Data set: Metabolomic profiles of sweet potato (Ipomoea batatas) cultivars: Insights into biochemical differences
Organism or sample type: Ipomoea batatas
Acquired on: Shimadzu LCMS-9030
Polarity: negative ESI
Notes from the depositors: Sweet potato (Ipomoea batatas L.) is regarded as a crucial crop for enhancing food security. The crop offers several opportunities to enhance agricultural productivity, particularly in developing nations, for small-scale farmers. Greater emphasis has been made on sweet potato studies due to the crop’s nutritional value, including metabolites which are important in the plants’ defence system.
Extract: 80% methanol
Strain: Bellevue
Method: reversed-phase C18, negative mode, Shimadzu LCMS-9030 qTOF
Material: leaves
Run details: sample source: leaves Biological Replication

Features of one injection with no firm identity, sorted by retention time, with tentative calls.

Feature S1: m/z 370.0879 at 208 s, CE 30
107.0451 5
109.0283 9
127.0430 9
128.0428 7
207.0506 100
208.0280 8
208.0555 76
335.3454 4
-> C16H17O10-; most likely C16H18O10 as [M-H]-. No structure assigned. The selected precursor is its M+1 isotope peak. (p = 0.80)

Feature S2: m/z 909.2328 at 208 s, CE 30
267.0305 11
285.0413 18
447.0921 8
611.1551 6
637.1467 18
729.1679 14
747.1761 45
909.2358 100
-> Mass differences fit C6H10O5 to 747.1761, C6H12O6 to 729.1679. No formula scored well. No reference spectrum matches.

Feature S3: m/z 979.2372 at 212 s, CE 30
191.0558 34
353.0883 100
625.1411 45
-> Best ion formula, uncertain: C43H47O26-. (p = 0.64).
Peaks:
625.1411: C27H29O17-
353.0883: C16H17O9-
191.0558: C7H11O6-

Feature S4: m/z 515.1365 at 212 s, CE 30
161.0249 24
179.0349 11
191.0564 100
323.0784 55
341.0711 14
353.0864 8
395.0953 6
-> Ranked ion formulas (unconfirmed): C17H27N2O16- 0.16. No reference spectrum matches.

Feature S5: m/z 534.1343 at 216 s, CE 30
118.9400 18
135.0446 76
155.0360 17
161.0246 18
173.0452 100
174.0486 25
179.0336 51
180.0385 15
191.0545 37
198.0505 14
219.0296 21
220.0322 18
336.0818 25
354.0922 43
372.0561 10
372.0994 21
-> Composition C25H25O13-; not identified further. The selected precursor is its M+1 isotope peak.

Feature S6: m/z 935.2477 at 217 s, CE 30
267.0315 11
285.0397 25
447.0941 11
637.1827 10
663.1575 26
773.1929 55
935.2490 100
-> Best ion formula, uncertain: C42H47O24-. (p = 0.64).
Peaks:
935.2490: C42H47O24- (precursor)
773.1929: C36H37O19-
663.1575: C30H31O17-
637.1827: C22H37O21-
447.0941: C21H19O11-
285.0397: C15H9O6-
Ranked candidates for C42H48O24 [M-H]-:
O=C(C=Cc1ccc(O)c(O)c1)OCC1OC(OC2=Cc3c(cc(O)cc3OC3OC(CO)C(O)C(O)C3O)OC2c2ccc(O)c(O)c2)C(OC2OC(CO)C(O)C(O)C2O)C(O)C1O: 16%
O=C(C=Cc1ccc(O)c(O)c1)OCC1OC(OC2C(OC3=Cc4c(cc(O)cc4OC4OC(CO)C(O)C(O)C4O)OC3c3ccc(O)c(O)c3)OC(CO)C(O)C2O)C(O)C(O)C1O: 8%
O=C(C=Cc1ccc(O)c(OC2OC(CO)C(O)C(O)C2O)c1)OCC1OC(OC2=Cc3c(cc(O)cc3OC3OC(CO)C(O)C(O)C3O)OC2c2ccc(O)c(O)c2)C(O)C(O)C1O: 6%
something else: 70%

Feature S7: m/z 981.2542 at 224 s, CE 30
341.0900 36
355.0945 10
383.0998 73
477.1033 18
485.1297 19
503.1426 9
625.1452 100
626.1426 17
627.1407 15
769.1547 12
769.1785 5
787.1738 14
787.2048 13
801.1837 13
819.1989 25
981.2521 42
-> Best ion formula, uncertain: C43H49O26-. (p = 0.59).
Peaks:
981.2521: C43H49O26- (precursor)
819.1989: C37H39O21-
801.1837: C37H37O20-
787.2048: C37H39O19-
627.1407: C23H31O20-
625.1452: C20H33O22-
485.1297: C21H25O13-
477.1033: C22H21O12-
383.0998: C17H19O10-

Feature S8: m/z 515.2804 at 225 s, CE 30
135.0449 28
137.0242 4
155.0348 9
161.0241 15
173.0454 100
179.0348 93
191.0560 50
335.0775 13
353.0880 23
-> Ranked ion formulas (unconfirmed): C25H43N2O7S- 0.10. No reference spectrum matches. The spectrum may be mixed.

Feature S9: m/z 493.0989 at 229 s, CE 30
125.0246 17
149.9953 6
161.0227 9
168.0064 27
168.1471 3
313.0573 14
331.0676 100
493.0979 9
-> C22H21O13-; most likely C22H22O13 as [M-H]-. No structure assigned. (p = 1.00).
Peaks:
493.0979: C22H21O13- (precursor)
331.0676: C13H15O10-
313.0573: C13H13O9-
168.0064: C7H4O5-•
125.0246: C6H5O3-
Ranked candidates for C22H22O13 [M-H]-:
O=C(C=Cc1ccc(O)c(O)c1)OC1OC(CO)C(O)C(OC(=O)c2cc(O)c(O)c(O)c2)C1O: 12%
O=C(C=Cc1ccc(O)c(O)c1)OC1C(O)C(O)OC(CO)C1OC(=O)c1cc(O)c(O)c(O)c1: 7%
1-O-caffeoyl-(6-O-galloyl)-beta-d-glucopyranose, O=C(C=Cc1ccc(O)c(O)c1)OC1OC(COC(=O)c2cc(O)c(O)c(O)c2)C(O)C(O)C1O: 4%
something else: 77%

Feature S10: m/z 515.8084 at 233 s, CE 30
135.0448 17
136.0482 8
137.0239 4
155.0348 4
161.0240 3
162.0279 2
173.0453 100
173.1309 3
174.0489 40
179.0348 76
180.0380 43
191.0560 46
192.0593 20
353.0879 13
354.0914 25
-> Reads as multiply charged ion. Another ion of the same compound would help confirm this. (p = 0.90) The spectrum may be mixed.

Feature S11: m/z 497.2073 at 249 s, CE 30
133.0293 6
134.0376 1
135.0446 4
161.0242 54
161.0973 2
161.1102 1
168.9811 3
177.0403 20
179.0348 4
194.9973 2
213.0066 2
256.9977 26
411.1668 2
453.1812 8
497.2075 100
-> Ranked ion formulas (unconfirmed): C21H37O11S- 0.23. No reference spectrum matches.

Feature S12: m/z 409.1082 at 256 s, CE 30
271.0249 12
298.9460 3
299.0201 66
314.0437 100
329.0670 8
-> Ranked ion formulas (unconfirmed): C11H26N2O10PS- 0.22. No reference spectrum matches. The spectrum may be mixed.

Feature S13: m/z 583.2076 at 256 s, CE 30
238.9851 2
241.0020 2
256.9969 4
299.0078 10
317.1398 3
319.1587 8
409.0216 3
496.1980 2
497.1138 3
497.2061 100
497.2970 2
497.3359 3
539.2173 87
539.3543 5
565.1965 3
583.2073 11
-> Mass differences fit CO2 to 539.2173, C3H2O3 to 497.2061. No formula scored well. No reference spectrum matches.

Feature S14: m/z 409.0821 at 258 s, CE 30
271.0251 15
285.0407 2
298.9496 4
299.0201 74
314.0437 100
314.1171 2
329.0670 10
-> Ranked ion formulas (unconfirmed): C17H18N2O8P- 0.42; C18H18ClN2O7- 0.10. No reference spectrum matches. The spectrum may be mixed.

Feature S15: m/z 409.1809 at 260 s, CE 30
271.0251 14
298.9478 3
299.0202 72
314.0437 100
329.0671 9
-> Reads as multiply charged ion. Another ion of the same compound would help confirm this. (p = 0.90) The spectrum may be mixed.

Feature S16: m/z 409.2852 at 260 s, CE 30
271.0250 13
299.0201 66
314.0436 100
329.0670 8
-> Reads as multiply charged ion. Another ion of the same compound would help confirm this. (p = 0.90) The spectrum may be mixed.

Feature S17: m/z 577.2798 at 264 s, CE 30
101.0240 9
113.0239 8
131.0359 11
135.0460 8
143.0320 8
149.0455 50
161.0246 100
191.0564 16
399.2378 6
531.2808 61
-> Low-mass fragments fit 113.0239 C5H5O3-, 101.0240 C4H5O3-. No formula scored well. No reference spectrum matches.

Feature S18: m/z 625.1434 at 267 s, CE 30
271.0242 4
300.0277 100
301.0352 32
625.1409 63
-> [M-H]- of C27H30O17; probably Quercetin 3-O-sophoroside, O=c1c(OC2OC(CO)C(O)C(O)C2OC2OC(CO)C(O)C(O)C2O)c(-c2ccc(O)c(O)c2)oc2cc(O)cc(O)c12 or a near isomer. Likely class: Flavonoids. (p = 0.84).
Peaks:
625.1409: C27H29O17- (precursor)
301.0352: C15H9O7-
300.0277: C15H8O7-•

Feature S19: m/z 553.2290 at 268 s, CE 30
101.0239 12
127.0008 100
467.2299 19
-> Best ion formula, uncertain: C27H37O12-. Another ion of the same compound would help confirm this. Much of the strong signal is not assigned to this ion.

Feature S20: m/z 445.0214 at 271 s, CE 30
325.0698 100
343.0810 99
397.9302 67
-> Composition C18H14NaO10S-; not identified further. Another ion of the same compound would help confirm this. Much of the strong signal is not assigned to this ion. The spectrum may be mixed.

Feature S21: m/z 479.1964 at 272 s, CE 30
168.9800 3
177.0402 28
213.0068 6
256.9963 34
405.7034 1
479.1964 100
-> Ranked ion formulas (unconfirmed): C21H35O10S- 0.71. Top candidate: [M-H]- of C21H36O10S. Under C21H35O10S-: fragments: 256.9963 C6H9O9S-, 213.0068 C5H9O7S-, 177.0402 C6H9O6-, 168.9800 C3H5O6S-. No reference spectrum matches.

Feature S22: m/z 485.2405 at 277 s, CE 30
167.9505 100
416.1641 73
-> Best ion formula, uncertain: C24H37O10-. Another ion of the same compound would help confirm this. Much of the strong signal is not assigned to this ion.
